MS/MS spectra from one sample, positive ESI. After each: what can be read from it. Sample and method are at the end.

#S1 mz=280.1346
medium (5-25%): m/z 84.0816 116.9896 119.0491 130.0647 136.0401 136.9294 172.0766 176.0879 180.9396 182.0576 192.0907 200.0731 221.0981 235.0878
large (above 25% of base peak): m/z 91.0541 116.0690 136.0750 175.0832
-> Tentative composition C18H18NO2+. This scan alone may not settle the call. tR 1.6 min.

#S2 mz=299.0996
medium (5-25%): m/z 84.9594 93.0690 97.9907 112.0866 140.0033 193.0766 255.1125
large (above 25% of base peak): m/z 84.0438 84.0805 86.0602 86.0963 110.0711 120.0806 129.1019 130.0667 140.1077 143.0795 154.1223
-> Tentative composition C14H16N2NaO4+. Likely class: Carboxylic acids and derivatives. Another ion of the same compound would help confirm this. tR 2.6 min.
Annotated peaks: m/z 193.0766 C13H9N2+ | m/z 140.1077 C8H14NO+ | m/z 129.1019 C6H13N2O+ | m/z 120.0806 C8H10N+ | m/z 93.0690 C7H9+ | m/z 86.0963 C5H12N+ | m/z 86.0602 C4H8NO+ | m/z 84.0805 C5H10N+ | m/z 84.0438 C4H6NO+

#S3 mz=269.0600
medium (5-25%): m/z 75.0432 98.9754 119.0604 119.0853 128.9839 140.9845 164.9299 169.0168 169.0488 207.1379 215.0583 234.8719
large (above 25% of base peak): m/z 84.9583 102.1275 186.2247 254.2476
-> Small ions: 119.0853 C9H11+, 119.0604 C7H7N2+, 75.0432 C3H7O2+. tR 5.6 min.

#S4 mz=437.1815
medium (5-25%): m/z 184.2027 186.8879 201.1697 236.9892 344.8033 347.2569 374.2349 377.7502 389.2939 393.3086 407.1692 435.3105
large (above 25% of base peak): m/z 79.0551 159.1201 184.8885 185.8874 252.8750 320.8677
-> Mass differences fit CH2O to 407.1692. Small ions: 79.0551 C6H7+. tR 6.6 min.

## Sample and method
Mass spectrometer: maXis
Study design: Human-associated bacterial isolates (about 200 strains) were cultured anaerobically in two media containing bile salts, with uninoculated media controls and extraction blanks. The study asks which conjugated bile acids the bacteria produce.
Time: 72 h anaerobic incubation
Extract: methanol
Method: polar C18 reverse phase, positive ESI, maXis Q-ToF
Strain: Propionibacterium acnes HL067PA1
Run type: medium control
Medium: fecal culture medium with bile salts
Title: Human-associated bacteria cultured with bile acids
